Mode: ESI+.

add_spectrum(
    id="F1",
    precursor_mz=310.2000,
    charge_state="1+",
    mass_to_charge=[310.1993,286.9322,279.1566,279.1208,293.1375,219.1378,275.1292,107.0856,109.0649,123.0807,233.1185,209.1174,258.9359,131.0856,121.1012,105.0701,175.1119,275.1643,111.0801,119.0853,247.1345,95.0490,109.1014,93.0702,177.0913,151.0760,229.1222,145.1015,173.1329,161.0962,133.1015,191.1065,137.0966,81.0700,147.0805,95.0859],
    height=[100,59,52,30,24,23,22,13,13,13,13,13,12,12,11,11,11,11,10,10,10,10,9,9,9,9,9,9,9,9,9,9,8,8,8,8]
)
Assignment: Losses from the precursor: H2O + NH3 to 275.1643, C3H9NO2 to 219.1378. Low-mass fragments fit 173.1329 C13H17+, 145.1015 C11H13+, 137.0966 C9H13O+, 133.1015 C10H13+, 131.0856 C10H11+, 121.1012 C9H13+, 119.0853 C9H11+, 109.1014 C8H13+, 107.0856 C8H11+, 105.0701 C8H9+, 95.0859 C7H11+, 93.0702 C7H9+, 81.0700 C6H9+. Elutes at 411 s.

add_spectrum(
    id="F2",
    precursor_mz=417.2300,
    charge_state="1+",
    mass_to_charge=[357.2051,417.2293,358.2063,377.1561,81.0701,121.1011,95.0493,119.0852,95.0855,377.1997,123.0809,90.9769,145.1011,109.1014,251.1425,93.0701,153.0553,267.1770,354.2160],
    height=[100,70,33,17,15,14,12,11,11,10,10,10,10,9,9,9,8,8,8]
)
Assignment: Low-mass fragments fit 153.0553 C8H9O3+, 145.1011 C11H13+, 123.0809 C8H11O+, 121.1011 C9H13+, 119.0852 C9H11+, 109.1014 C8H13+, 95.0855 C7H11+, 93.0701 C7H9+, 81.0701 C6H9+. Elutes at 422 s.

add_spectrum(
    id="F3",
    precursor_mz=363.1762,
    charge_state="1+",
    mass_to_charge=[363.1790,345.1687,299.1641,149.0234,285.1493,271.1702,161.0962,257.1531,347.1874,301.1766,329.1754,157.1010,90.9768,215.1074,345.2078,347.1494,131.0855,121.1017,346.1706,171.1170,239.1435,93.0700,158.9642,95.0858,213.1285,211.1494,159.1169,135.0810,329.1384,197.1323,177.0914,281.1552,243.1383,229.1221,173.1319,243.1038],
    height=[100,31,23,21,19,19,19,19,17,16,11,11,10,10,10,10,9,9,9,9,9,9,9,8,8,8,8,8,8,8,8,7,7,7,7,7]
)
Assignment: Ion formula probably C18H28NaO6+. This ion alone may not settle the call. (p = 0.58). Elutes at 426 s.
Fragment ions: m/z 93.0700 C7H9+; m/z 95.0858 C7H11+; m/z 121.1017 C9H13+; m/z 131.0855 C10H11+; m/z 135.0810 C9H11O+; m/z 149.0234 C8H5O3+; m/z 157.1010 C12H13+; m/z 159.1169 C12H15+; m/z 161.0962 C11H13O+; m/z 171.1170 C13H15+; m/z 173.1319 C13H17+; m/z 177.0914 C11H13O2+; m/z 197.1323 C15H17+; m/z 211.1494 C16H19+; m/z 213.1285 C15H17O+; m/z 229.1221 C15H17O2+; m/z 239.1435 C17H19O+; m/z 243.1383 C16H19O2+; m/z 271.1702 C18H23O2+; m/z 285.1493 C18H21O3+; m/z 301.1766 C17H26NaO3+; m/z 345.1687 C18H26NaO5+; m/z 363.1790 precursor

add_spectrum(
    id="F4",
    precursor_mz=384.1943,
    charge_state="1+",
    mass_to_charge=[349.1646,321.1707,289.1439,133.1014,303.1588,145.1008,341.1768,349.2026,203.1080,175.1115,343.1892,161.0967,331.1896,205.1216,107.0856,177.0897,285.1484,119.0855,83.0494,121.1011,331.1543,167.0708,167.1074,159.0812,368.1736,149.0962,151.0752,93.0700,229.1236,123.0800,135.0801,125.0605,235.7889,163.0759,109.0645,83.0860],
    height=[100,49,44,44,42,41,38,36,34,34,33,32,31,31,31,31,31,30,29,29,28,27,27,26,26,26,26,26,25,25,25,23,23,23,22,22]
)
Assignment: Low-mass fragments fit 145.1008 C11H13+, 133.1014 C10H13+, 125.0605 C7H9O2+, 121.1011 C9H13+, 119.0855 C9H11+, 107.0856 C8H11+, 93.0700 C7H9+, 83.0860 C6H11+. Elutes at 426 s.

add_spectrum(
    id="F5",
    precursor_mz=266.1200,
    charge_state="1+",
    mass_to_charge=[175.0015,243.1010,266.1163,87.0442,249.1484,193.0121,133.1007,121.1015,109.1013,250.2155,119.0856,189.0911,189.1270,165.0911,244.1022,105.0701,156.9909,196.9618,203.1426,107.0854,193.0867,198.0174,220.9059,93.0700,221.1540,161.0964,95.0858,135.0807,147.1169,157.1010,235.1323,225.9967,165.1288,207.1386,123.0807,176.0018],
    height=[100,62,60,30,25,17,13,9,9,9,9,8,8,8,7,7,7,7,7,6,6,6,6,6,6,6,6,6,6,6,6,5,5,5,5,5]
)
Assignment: Low-mass fragments fit 157.1010 C12H13+, 147.1169 C11H15+, 133.1007 C10H13+, 121.1015 C9H13+, 119.0856 C9H11+, 109.1013 C8H13+, 107.0854 C8H11+, 105.0701 C8H9+, 95.0858 C7H11+, 93.0700 C7H9+, 87.0442 C4H7O2+. Elutes at 426 s.

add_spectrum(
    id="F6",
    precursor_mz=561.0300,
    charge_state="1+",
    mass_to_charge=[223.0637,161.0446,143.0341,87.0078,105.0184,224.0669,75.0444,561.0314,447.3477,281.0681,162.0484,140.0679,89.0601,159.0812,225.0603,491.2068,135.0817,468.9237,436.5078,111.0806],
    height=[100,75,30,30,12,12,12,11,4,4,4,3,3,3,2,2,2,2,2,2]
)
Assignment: Low-mass fragments fit 105.0184 C3H5O4+, 87.0078 C3H3O3+, 75.0444 C3H7O2+. Elutes at 437 s.

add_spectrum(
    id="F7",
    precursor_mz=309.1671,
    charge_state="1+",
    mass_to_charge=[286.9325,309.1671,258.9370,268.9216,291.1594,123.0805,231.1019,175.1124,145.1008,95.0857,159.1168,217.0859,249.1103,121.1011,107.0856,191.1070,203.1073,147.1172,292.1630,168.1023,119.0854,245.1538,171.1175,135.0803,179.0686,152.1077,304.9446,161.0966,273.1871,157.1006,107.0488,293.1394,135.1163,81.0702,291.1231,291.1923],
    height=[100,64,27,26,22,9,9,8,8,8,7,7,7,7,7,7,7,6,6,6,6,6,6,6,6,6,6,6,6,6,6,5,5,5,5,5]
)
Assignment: Ion formula probably C15H26NaO5+. Some main peaks are unassigned, so the spectrum may be mixed. Elutes at 437 s.

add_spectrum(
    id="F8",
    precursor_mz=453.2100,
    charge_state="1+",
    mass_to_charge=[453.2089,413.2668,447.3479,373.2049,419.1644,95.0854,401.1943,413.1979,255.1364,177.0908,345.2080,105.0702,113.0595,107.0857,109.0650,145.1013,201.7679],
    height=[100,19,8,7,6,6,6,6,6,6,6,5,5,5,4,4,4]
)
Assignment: Low-mass fragments fit 145.1013 C11H13+, 107.0857 C8H11+, 105.0702 C8H9+, 95.0854 C7H11+. Elutes at 442 s.

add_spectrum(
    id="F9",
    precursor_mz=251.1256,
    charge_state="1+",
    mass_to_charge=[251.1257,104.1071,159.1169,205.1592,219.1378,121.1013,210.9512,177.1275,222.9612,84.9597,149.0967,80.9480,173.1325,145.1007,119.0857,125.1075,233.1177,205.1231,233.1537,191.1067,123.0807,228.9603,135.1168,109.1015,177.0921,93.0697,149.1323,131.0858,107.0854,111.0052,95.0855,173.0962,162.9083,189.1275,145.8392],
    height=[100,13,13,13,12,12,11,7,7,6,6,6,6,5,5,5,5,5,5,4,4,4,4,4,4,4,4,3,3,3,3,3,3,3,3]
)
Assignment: Ion formula probably C12H20NaO4+. A better scan would help confirm this. Elutes at 442 s.

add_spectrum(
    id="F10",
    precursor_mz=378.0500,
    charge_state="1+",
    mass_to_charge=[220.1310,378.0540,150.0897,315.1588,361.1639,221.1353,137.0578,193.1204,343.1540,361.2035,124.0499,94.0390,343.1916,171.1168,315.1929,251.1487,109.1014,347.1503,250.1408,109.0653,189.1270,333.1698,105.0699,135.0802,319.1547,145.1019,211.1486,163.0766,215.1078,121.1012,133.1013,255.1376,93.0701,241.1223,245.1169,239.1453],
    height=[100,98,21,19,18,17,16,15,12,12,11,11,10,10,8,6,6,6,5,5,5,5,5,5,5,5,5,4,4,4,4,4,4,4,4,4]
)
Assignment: Low-mass fragments fit 171.1168 C13H15+, 124.0499 C5H6N3O+, 109.1014 C8H13+, 109.0653 C7H9O+, 105.0699 C8H9+. Elutes at 442 s.

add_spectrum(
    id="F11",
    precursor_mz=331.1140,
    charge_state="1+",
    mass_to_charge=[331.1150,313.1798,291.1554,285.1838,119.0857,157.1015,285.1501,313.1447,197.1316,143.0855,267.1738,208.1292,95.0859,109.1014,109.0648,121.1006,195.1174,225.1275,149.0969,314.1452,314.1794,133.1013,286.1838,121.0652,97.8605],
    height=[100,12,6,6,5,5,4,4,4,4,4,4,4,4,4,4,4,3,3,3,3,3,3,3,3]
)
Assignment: Composition C16H20NaO6+; not identified further. This ion alone may not settle the call. Elutes at 443 s.

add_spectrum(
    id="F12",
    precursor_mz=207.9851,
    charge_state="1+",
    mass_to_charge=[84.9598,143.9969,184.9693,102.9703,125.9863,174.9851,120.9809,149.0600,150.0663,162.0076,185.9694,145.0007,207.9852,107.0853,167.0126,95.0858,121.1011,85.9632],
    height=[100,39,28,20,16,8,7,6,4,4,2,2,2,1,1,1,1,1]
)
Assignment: Likely inorganic or metal-containing ion. (p = 0.80). Elutes at 446 s.

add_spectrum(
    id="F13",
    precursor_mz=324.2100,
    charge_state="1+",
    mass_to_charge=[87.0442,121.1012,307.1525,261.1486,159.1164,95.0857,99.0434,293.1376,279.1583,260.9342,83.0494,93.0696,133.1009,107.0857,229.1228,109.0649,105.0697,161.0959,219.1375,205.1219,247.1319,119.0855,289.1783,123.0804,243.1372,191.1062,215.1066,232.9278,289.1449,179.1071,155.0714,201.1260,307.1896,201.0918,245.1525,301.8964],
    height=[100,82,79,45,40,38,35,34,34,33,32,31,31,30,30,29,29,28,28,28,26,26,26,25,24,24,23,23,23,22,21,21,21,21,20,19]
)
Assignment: Low-mass fragments fit 159.1164 C12H15+, 133.1009 C10H13+, 121.1012 C9H13+, 119.0855 C9H11+, 107.0857 C8H11+, 105.0697 C8H9+, 95.0857 C7H11+, 93.0696 C7H9+, 87.0442 C4H7O2+. Elutes at 447 s.

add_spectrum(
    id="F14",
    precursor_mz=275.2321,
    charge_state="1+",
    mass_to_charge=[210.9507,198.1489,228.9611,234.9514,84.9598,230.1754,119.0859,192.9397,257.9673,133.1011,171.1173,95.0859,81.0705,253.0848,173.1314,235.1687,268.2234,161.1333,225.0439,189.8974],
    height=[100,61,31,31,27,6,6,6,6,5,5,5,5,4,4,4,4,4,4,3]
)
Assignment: Not annotated. Elutes at 449 s.

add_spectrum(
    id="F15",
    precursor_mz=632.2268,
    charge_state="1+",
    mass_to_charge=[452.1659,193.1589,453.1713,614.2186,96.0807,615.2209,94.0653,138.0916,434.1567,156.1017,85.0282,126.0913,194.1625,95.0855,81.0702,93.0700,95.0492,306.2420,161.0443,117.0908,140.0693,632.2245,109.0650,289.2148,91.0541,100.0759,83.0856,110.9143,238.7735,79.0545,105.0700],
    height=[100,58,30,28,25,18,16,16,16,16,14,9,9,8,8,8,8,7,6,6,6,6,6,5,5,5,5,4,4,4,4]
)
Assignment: Losses from the precursor: H2O to 614.2186, C6H12O6 to 452.1659. Low-mass fragments fit 96.0807 C6H10N+, 95.0855 C7H11+, 94.0653 C6H8N+, 93.0700 C7H9+, 85.0282 C4H5O2+, 81.0702 C6H9+. Candidate ion formulas, none certain: C30H38N3O10S+ (score 0.09, explains 96%). Elutes at 468 s.

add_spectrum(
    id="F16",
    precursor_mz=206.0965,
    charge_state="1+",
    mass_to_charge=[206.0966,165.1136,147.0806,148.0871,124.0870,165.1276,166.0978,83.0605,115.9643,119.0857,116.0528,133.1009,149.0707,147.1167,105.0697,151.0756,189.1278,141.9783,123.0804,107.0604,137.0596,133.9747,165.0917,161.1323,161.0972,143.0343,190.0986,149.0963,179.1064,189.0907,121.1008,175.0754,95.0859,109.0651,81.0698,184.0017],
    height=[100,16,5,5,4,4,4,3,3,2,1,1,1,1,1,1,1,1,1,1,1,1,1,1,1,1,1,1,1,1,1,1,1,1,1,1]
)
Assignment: Low-mass fragments fit 83.0605 C4H7N2+. Elutes at 469 s.

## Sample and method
Source given for the study: environmental samples
Mass spectrometer: Q Exactive
Preparation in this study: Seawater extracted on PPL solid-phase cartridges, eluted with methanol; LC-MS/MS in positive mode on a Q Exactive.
This injection: method: positive mode; material: seawater dissolved organic matter; extract: PPL solid-phase extraction
Title: Marine DOM Hawaii K-Bay Survey
